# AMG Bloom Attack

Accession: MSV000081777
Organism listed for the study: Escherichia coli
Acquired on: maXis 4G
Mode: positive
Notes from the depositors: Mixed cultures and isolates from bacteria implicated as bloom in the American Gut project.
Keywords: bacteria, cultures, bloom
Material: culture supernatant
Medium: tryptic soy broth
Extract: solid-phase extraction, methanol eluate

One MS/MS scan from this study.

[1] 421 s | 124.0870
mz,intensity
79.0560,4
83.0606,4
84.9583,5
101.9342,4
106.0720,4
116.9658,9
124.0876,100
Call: The ion is C6H10N3+. This scan alone may not settle the call.
